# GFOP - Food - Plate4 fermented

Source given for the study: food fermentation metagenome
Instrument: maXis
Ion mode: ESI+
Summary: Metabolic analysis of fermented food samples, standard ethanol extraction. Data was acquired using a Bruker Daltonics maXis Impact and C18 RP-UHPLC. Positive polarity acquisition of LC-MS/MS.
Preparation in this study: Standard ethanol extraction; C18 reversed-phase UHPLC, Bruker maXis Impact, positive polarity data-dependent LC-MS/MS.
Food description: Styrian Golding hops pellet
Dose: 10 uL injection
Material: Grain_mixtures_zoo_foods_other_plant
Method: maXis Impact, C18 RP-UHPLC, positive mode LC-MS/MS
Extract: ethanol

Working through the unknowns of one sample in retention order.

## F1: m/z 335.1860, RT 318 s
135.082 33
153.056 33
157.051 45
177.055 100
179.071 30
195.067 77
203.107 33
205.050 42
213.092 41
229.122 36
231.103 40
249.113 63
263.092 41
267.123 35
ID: C19H27O5+; most likely C19H26O5 as [M+H]+. No structure assigned. Confidence 0.83.
Fragment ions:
135.082: C9H11O+
153.056: C8H9O3+
157.051: C7H9O4+
177.055: C10H9O3+
179.071: C10H11O3+
195.067: C10H11O4+
203.107: C13H15O2+
205.050: C11H9O4+
231.103: C14H15O3+
249.113: C14H17O4+ loss of C5H10O
263.092: C14H15O5+ loss of C5H12
267.123: C14H19O5+ loss of C5H8

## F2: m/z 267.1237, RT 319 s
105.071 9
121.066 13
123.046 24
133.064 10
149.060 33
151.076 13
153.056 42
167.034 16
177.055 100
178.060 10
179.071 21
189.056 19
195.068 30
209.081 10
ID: C14H19O5+; most likely C14H18O5 as [M+H]+. No structure assigned. Confidence 0.86.
Fragment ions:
105.071: C8H9+
121.066: C8H9O+
149.060: C9H9O2+
151.076: C9H11O2+
153.056: C8H9O3+
167.034: C8H7O4+
177.055: C10H9O3+ loss of C4H10O2
179.071: C10H11O3+ loss of C4H8O2
189.056: C11H9O3+ loss of C3H10O2
209.081: C11H13O4+ loss of C3H6O

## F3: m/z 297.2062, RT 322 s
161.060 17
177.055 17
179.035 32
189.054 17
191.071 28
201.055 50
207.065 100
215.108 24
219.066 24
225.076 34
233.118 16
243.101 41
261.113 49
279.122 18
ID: Formula: undetermined. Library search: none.

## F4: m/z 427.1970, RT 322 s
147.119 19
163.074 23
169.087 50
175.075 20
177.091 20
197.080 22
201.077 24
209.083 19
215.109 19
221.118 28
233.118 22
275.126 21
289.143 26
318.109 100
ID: Formula: undetermined. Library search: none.

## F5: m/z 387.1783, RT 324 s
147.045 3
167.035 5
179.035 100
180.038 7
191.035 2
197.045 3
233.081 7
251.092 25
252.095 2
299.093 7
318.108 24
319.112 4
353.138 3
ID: Ion formula probably C20H28NaO6+. Confidence 0.63.
Fragment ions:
167.035: C8H7O4+
179.035: C9H7O4+
233.081: C13H13O4+
251.092: C13H15O5+
318.108: C15H19NaO6+•

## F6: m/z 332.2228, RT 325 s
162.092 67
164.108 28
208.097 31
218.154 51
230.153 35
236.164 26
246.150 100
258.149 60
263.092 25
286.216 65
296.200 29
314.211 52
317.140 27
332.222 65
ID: Composition C20H30NO3+; not identified further.

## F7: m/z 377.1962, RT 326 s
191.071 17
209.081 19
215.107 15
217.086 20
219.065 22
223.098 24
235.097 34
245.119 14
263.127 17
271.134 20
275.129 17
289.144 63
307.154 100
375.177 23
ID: Ion formula probably C21H29O6+. Confidence 0.61.
Fragment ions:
191.071: C11H11O3+
209.081: C11H13O4+
217.086: C13H13O3+
219.065: C12H11O4+
223.098: C12H15O4+
235.097: C13H15O4+
245.119: C15H17O3+
271.134: C17H19O3+
275.129: C16H19O4+
289.144: C17H21O4+ loss of C4H8O2
307.154: C17H23O5+ loss of C4H6O

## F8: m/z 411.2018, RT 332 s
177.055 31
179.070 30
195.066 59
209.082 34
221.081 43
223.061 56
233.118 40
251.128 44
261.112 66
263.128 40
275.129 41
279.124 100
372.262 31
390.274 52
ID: Ion formula probably C21H31O8+. Confidence 0.61.
Ranked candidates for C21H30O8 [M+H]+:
C=C1C(=O)OC2CC(CO)C3(O)CC(OC)C(C)(CC(OC(=O)C(C)=CC)C12)O3 (0.14)
C=C1C(=O)OC2CC(CO)C3(OC)CC(O)C(C)(CC(OC(=O)C(C)=CC)C12)O3 (0.04)
not listed (0.82)
Fragment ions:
177.055: C10H9O3+
179.070: C10H11O3+
195.066: C10H11O4+
209.082: C11H13O4+
221.081: C12H13O4+
223.061: C11H11O5+
233.118: C14H17O3+
251.128: C14H19O4+
261.112: C15H17O4+
263.128: C15H19O4+
275.129: C16H19O4+
279.124: C15H19O5+

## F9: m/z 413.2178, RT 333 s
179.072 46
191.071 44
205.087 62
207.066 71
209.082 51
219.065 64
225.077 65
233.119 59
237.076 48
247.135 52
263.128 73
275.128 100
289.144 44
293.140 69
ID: Ion formula probably C21H33O8+. Confidence 0.60.
Fragment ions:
179.072: C10H11O3+
191.071: C11H11O3+
205.087: C12H13O3+
207.066: C11H11O4+
209.082: C11H13O4+
219.065: C12H11O4+
225.077: C11H13O5+
233.119: C14H17O3+
237.076: C12H13O5+
247.135: C15H19O3+
263.128: C15H19O4+
293.140: C16H21O5+

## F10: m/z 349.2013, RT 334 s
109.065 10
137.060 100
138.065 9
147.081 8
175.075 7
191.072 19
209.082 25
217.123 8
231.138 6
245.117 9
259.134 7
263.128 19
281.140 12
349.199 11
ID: C20H29O5+; most likely C20H28O5 as [M+H]+. No structure assigned. Confidence 0.83.
Ranked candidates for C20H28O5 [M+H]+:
Isocohumulone, CC(C)=CCC(=O)C1(O)C(O)=C(C(=O)C(C)C)C(=O)C1CC=C(C)C (0.18)
not listed (0.82)
Fragment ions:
109.065: C7H9O+
137.060: C8H9O2+
147.081: C10H11O+
191.072: C11H11O3+
209.082: C11H13O4+
217.123: C14H17O2+
231.138: C15H19O2+
245.117: C15H17O3+
259.134: C16H19O3+ loss of C4H10O2
263.128: C15H19O4+ loss of C5H10O
281.140: C15H21O5+ loss of C5H8
349.199: precursor

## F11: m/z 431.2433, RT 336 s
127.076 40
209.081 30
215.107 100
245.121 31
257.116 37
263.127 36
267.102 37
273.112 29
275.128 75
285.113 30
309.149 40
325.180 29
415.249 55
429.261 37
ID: Ion formula probably C25H35O6+.

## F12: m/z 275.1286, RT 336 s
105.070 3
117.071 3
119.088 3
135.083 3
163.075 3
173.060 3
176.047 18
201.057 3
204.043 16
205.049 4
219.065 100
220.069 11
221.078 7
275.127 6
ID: [M+H]+ of C16H18O4; a weak lead is O-Methylcedrelopsin, COc1cc2ccc(=O)oc2c(CC=C(C)C)c1OC or something close to it. Confidence 0.70.
Fragment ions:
176.047: C10H8O3+•
204.043: C11H8O4+•
219.065: C12H11O4+ loss of C4H8
275.127: precursor

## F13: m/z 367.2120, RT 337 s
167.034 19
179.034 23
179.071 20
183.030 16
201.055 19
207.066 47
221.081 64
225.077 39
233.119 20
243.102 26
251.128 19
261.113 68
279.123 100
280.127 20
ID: C20H31O6+; most likely C20H30O6 as [M+H]+. No structure assigned. Confidence 0.76.
Fragment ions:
167.034: C8H7O4+
179.034: C9H7O4+
179.071: C10H11O3+
183.030: C8H7O5+
201.055: C12H9O3+
207.066: C11H11O4+
221.081: C12H13O4+
225.077: C11H13O5+
233.119: C14H17O3+
251.128: C14H19O4+
279.123: C15H19O5+ loss of C5H12O

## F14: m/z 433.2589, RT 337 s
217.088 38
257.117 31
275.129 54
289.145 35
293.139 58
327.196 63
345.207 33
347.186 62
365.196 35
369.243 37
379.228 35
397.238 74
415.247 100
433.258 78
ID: C25H37O6+; most likely C25H36O6 as [M+H]+. No structure assigned. Confidence 0.88.
Fragment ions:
217.088: C13H13O3+
257.117: C16H17O3+
275.129: C16H19O4+
289.145: C17H21O4+
293.139: C16H21O5+
327.196: C21H27O3+
345.207: C21H29O4+ loss of C4H8O2
347.186: C20H27O5+ loss of C5H10O
365.196: C20H29O6+ loss of C5H8
369.243: C24H33O3+ loss of CH2O2 + H2O
379.228: C25H31O3+ loss of 3 H2O
397.238: C25H33O4+ loss of 2 H2O
433.258: precursor

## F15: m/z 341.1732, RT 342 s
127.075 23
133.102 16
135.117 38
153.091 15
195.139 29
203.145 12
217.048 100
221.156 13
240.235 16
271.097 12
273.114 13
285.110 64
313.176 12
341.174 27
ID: C19H26NaO4+; most likely C19H26O4 as [M+Na]+. No structure assigned. Confidence 0.78.
Fragment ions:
127.075: C7H11O2+
133.102: C10H13+
135.117: C10H15+
153.091: C9H13O2+
195.139: C12H19O2+
217.048: C10H10NaO4+
221.156: C14H21O2+
285.110: C15H18NaO4+ loss of C4H8
341.174: precursor

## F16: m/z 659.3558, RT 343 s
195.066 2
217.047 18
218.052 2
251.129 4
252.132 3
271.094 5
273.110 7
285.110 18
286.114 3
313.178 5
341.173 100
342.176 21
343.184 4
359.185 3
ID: Ranked ion formulas (unconfirmed): C35H51N2O10+, score 0.12. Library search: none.

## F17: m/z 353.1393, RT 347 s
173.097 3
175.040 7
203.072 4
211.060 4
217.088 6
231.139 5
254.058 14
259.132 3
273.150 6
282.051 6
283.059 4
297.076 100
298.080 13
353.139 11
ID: C21H21O5+; most likely C21H20O5 as [M+H]+. No structure assigned. Confidence 0.89.
Ranked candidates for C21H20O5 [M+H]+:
Gancaonin G, COc1cc2occ(-c3ccc(O)cc3)c(=O)c2c(O)c1CC=C(C)C (0.06)
Gancaonin A, COc1ccc(-c2coc3cc(O)c(CC=C(C)C)c(O)c3c2=O)cc1 (0.04)
not listed (0.90)
Fragment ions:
175.040: C10H7O3+
203.072: C12H11O3+
217.088: C13H13O3+
254.058: C15H10O4+•
297.076: C17H13O5+ loss of C4H8
353.139: precursor

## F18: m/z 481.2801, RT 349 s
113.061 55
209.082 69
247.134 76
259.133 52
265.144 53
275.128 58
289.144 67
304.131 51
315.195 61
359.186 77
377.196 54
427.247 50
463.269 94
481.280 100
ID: Ion formula probably C26H41O8+. Another ion of the same compound would help confirm this. Confidence 0.63.
Fragment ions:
113.061: C6H9O2+
209.082: C11H13O4+
247.134: C15H19O3+
259.133: C16H19O3+
265.144: C15H21O4+
275.128: C16H19O4+
289.144: C17H21O4+
304.131: C17H20O5+•
315.195: C20H27O3+
377.196: C21H29O6+
463.269: C26H39O7+ loss of H2O
481.280: precursor

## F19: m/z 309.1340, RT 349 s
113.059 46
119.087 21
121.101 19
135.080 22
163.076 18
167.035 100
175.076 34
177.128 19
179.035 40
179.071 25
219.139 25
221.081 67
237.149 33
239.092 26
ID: Ion formula probably C16H21O6+. Confidence 0.84.
Fragment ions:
113.059: C6H9O2+
119.087: C9H11+
121.101: C9H13+
135.080: C9H11O+
163.076: C10H11O2+
167.035: C8H7O4+
175.076: C11H11O2+
177.128: C12H17O+
179.035: C9H7O4+
179.071: C10H11O3+
219.139: C14H19O2+ loss of C2H2O4
237.149: C14H21O3+ loss of C2O3
239.092: C12H15O5+ loss of C4H6O

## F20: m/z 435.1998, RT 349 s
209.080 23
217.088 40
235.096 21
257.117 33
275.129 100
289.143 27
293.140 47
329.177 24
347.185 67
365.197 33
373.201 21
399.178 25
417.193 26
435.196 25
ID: Ion formula probably C21H32NaO8+. Confidence 0.63.
Fragment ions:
209.080: C9H14NaO4+
217.088: C13H13O3+
235.096: C11H16NaO4+
257.117: C14H18NaO3+
275.129: C16H19O4+
289.143: C15H22NaO4+
293.140: C16H21O5+
329.177: C20H25O4+
373.201: C20H30NaO5+ loss of CH2O3
417.193: C21H30NaO7+ loss of H2O
435.196: precursor

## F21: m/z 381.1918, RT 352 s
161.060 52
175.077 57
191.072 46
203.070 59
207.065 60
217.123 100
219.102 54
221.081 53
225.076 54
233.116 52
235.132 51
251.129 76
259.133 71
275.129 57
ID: C20H29O7+; most likely C20H28O7 as [M+H]+. No structure assigned. Confidence 0.84.
Fragment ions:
161.060: C10H9O2+
175.077: C11H11O2+
191.072: C11H11O3+
203.070: C12H11O3+
207.065: C11H11O4+
217.123: C14H17O2+
219.102: C13H15O3+
221.081: C12H13O4+
225.076: C11H13O5+
251.129: C14H19O4+
259.133: C16H19O3+
275.129: C16H19O4+

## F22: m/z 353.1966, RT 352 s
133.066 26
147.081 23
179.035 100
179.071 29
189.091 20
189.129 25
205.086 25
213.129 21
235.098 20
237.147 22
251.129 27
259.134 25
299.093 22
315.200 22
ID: Ion formula probably C19H29O6+. Confidence 0.84.
Fragment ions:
133.066: C9H9O+
147.081: C10H11O+
179.035: C9H7O4+
179.071: C10H11O3+
189.091: C12H13O2+
189.129: C13H17O+
205.086: C12H13O3+
235.098: C13H15O4+
251.129: C14H19O4+
259.134: C16H19O3+ loss of C3H10O3

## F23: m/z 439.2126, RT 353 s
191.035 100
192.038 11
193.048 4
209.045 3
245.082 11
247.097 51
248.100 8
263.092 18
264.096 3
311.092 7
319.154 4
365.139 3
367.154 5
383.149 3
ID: C26H31O6+; most likely C26H30O6 as [M+H]+. No structure assigned. Confidence 0.84.
Fragment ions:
191.035: C10H7O4+
245.082: C14H13O4+
247.097: C14H15O4+
263.092: C14H15O5+
311.092: C18H15O5+
367.154: C22H23O5+ loss of C4H8O

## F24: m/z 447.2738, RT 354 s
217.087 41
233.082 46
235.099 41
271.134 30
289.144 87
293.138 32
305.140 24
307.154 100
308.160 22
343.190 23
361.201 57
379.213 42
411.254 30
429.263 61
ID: C26H39O6+; most likely C26H38O6 as [M+H]+. No structure assigned. Confidence 0.86.
Fragment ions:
217.087: C13H13O3+
233.082: C13H13O4+
235.099: C13H15O4+
271.134: C17H19O3+
289.144: C17H21O4+
293.138: C16H21O5+
305.140: C17H21O5+
307.154: C17H23O5+
361.201: C21H29O5+ loss of C5H10O
379.213: C21H31O6+ loss of C5H8
411.254: C26H35O4+ loss of 2 H2O

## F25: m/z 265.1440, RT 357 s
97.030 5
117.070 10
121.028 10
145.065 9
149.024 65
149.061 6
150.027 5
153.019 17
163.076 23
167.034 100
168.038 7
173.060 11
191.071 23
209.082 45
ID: Ion formula probably C15H21O4+. The call may need more than this one scan. Confidence 0.61.
Ranked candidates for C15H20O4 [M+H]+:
CCCCOC(=O)c1ccccc1C(=O)OCCC (0.24)
not listed (0.76)
Fragment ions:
117.070: C9H9+
121.028: C7H5O2+
145.065: C10H9O+
149.024: C8H5O3+
149.061: C9H9O2+
153.019: C7H5O4+
163.076: C10H11O2+
167.034: C8H7O4+ loss of C7H14
191.071: C11H11O3+ loss of C4H10O
209.082: C11H13O4+ loss of C4H8

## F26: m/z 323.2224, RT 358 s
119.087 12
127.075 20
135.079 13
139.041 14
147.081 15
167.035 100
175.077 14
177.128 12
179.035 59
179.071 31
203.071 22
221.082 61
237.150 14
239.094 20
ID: Ion formula probably C19H31O4+. Confidence 0.84.
Fragment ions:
119.087: C9H11+
139.041: C7H7O3+
147.081: C10H11O+
167.035: C8H7O4+
175.077: C11H11O2+
177.128: C12H17O+
179.071: C10H11O3+
237.150: C14H21O3+ loss of C5H10O

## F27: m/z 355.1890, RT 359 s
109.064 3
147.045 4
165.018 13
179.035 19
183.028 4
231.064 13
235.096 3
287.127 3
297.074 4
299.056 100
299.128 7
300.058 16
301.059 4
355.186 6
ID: Composition C20H28NaO4+; not identified further. Another ion of the same compound would help confirm this. Some main peaks are unassigned, so the spectrum may be mixed.

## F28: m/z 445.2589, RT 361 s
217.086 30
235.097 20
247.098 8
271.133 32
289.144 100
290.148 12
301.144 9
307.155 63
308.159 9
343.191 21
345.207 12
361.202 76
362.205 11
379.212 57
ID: Ion formula probably C26H37O6+. Confidence 0.72.
Fragment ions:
217.086: C13H13O3+
235.097: C13H15O4+
247.098: C14H15O4+
271.133: C17H19O3+
289.144: C17H21O4+
301.144: C18H21O4+
307.155: C17H23O5+
343.191: C21H27O4+
345.207: C21H29O4+
361.202: C21H29O5+ loss of C5H8O
379.212: C21H31O6+ loss of C5H6

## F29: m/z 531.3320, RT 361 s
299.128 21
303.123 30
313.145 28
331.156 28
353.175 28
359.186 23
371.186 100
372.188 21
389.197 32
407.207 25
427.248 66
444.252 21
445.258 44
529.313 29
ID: Ion formula probably C31H47O7+. Confidence 0.52.
Fragment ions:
299.128: C18H19O4+
303.123: C17H19O5+
313.145: C19H21O4+
331.156: C19H23O5+
359.186: C21H27O5+
371.186: C22H27O5+
389.197: C22H29O6+
407.207: C22H31O7+
427.248: C26H35O5+
444.252: C26H36O6+•
